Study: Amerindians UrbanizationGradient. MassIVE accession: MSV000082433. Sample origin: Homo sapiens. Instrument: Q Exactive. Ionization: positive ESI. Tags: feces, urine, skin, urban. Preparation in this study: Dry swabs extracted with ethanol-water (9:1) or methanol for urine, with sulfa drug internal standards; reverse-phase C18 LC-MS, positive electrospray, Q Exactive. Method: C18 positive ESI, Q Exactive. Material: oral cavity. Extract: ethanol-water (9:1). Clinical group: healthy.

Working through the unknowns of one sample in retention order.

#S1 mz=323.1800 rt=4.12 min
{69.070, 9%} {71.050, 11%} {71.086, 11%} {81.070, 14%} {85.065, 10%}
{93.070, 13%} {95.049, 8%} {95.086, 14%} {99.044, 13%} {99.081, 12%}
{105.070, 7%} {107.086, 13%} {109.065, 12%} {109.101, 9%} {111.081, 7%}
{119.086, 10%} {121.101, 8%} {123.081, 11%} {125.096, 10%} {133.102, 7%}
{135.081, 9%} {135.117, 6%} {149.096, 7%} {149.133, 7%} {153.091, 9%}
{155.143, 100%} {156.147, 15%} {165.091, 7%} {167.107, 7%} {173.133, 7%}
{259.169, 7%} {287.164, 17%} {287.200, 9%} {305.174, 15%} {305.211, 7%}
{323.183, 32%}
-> By mass alone: 173.133 C13H17+, 149.133 C11H17+, 135.117 C10H15+, 119.086 C9H11+, 109.101 C8H13+, 107.086 C8H11+, 105.070 C8H9+, 95.086 C7H11+, 93.070 C7H9+, 81.070 C6H9+, 71.086 C5H11+, 69.070 C5H9+. Formula candidates: C13H27N2O7+, score 0.12.

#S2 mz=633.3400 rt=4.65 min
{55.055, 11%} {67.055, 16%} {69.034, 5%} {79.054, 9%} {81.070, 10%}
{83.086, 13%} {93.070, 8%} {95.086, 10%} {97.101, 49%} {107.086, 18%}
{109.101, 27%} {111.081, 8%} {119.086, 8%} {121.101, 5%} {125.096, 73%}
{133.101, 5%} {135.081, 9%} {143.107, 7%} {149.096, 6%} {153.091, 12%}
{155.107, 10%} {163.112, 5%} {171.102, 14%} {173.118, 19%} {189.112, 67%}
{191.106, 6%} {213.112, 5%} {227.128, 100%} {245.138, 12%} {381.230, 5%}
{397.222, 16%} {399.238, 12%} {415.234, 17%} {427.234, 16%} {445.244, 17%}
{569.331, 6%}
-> By mass alone: 119.086 C9H11+, 109.101 C8H13+, 107.086 C8H11+, 97.101 C7H13+, 95.086 C7H11+, 93.070 C7H9+, 83.086 C6H11+, 81.070 C6H9+, 79.054 C6H7+, 69.034 C4H5O+, 67.055 C5H7+, 55.055 C4H7+. Formula candidates: C31H54O11P+, score 0.13.

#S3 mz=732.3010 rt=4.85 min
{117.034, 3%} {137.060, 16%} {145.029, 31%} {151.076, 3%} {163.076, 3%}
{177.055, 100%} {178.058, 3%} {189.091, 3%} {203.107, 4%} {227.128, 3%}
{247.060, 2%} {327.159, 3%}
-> Tentatively COc1cc(C=CC(=O)OCC(Cc2ccc(O)c(OC)c2)C(COC(=O)C=Cc2ccc(O)c(OC)c2)Cc2ccc(O)c(OC)c2)ccc1O (C40H42O12, [M+NH4]+). Class: Dibenzylbutane lignans.
Ranked candidates for C40H42O12 [M+NH4]+: 65% COc1cc(C=CC(=O)OCC(Cc2ccc(O)c(OC)c2)C(COC(=O)C=Cc2ccc(O)c(OC)c2)Cc2ccc(O)c(OC)c2)ccc1O | 7% COc1ccc(C=CC(=O)OCC(Cc2ccc(O)c(OC)c2)C(COC(=O)C=Cc2ccc(O)c(OC)c2)Cc2ccc(O)c(OC)c2)cc1O | 28% something else
Peaks: 203.107 C13H15O2+ | 177.055 C10H9O3+ | 145.029 C9H5O2+ | 137.060 C8H9O2+

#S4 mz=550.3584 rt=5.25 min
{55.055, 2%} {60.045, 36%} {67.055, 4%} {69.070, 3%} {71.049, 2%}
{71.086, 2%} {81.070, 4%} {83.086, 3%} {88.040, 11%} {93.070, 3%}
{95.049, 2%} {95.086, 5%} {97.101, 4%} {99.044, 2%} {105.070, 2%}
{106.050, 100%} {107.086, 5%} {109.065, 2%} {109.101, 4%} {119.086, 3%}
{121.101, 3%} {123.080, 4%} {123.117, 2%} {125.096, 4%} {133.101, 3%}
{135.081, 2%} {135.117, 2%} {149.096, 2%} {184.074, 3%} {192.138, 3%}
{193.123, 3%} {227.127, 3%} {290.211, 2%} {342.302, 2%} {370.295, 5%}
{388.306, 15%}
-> Precursor loses C6H10O5 to 388.306. By mass alone: 107.086 C8H11+, 106.050 C3H8NO3+, 95.086 C7H11+, 88.040 C3H6NO2+, 60.045 C2H6NO+. Formula candidates: C27H52NO10+, score 0.43.

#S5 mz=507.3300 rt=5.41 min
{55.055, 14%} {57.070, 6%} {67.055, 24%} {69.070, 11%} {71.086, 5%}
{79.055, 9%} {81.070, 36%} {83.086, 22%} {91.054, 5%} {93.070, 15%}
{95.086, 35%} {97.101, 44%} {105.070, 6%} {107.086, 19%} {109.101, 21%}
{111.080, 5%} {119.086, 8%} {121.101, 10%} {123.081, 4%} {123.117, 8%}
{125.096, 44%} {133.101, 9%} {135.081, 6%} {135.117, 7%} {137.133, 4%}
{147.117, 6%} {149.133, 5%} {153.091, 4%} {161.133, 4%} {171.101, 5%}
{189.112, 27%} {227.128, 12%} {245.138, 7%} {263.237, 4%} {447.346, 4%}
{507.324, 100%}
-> By mass alone: 161.133 C12H17+, 149.133 C11H17+, 147.117 C11H15+, 137.133 C10H17+, 135.117 C10H15+, 123.117 C9H15+, 119.086 C9H11+, 109.101 C8H13+, 107.086 C8H11+, 105.070 C8H9+, 97.101 C7H13+, 95.086 C7H11+, 93.070 C7H9+, 91.054 C7H7+, 83.086 C6H11+, 81.070 C6H9+, 79.055 C6H7+, 71.086 C5H11+, 69.070 C5H9+, 67.055 C5H7+, 57.070 C4H9+, 55.055 C4H7+. Formula candidates: C29H47O7+, score 0.34.

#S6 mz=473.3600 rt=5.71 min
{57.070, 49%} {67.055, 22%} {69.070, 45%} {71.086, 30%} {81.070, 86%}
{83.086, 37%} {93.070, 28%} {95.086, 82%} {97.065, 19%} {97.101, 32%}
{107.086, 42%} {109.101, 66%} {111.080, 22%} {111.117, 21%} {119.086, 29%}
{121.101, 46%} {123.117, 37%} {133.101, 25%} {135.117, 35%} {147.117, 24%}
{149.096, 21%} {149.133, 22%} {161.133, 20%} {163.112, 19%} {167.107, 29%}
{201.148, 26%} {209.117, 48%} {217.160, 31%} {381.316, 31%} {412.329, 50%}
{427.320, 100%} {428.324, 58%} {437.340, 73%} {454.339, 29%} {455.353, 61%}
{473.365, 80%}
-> Ion formula probably C30H49O4+.
Peaks: 473.365 C30H49O4+ precursor | 455.353 C30H47O3+ | 437.340 C30H45O2+ | 427.320 C28H43O3+ | 381.316 C27H41O+ | 217.160 C15H21O+ | 209.117 C12H17O3+ | 201.148 C11H21O3+ | 167.107 C10H15O2+ | 163.112 C11H15O+ | 161.133 C12H17+ | 149.133 C11H17+ | 149.096 C10H13O+ | 147.117 C11H15+ | 135.117 C10H15+ | 123.117 C9H15+ | 119.086 C9H11+ | 111.117 C8H15+ | 111.080 C7H11O+ | 109.101 C8H13+ | 107.086 C8H11+ | 97.101 C7H13+ | 97.065 C6H9O+ | 95.086 C7H11+ | 93.070 C7H9+ | 83.086 C6H11+ | 81.070 C6H9+ | 71.086 C5H11+ | 69.070 C5H9+ | 67.055 C5H7+ | 57.070 C4H9+

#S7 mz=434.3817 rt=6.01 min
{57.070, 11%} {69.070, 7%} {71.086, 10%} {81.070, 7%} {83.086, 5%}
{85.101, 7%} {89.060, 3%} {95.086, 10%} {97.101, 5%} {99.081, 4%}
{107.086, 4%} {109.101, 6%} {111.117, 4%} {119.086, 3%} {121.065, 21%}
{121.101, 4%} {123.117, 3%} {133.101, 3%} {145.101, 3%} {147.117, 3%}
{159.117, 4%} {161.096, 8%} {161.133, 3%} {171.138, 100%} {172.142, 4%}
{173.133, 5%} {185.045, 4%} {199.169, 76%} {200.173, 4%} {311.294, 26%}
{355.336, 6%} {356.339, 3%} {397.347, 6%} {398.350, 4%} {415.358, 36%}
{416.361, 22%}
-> By mass alone: 173.133 C13H17+, 109.101 C8H13+, 95.086 C7H11+, 85.101 C6H13+, 83.086 C6H11+, 81.070 C6H9+, 71.086 C5H11+, 69.070 C5H9+, 57.070 C4H9+.

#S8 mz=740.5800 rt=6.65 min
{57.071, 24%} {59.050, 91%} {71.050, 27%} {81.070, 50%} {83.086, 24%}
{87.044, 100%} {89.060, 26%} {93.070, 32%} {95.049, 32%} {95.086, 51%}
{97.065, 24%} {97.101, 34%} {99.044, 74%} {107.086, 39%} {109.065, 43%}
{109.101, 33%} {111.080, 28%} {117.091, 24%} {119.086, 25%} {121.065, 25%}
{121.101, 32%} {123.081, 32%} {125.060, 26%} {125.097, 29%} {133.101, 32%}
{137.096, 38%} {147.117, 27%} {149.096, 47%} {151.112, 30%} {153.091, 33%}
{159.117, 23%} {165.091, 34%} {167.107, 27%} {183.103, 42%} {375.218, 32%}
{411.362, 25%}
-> By mass alone: 159.117 C12H15+, 147.117 C11H15+, 119.086 C9H11+, 109.101 C8H13+, 107.086 C8H11+, 97.101 C7H13+, 95.086 C7H11+, 93.070 C7H9+, 89.060 C4H9O2+, 87.044 C4H7O2+, 83.086 C6H11+, 81.070 C6H9+, 59.050 C3H7O+, 57.071 C4H9+. Formula candidates: C39H83NO9P+, score 0.23; C46H78NO6+, score 0.22.
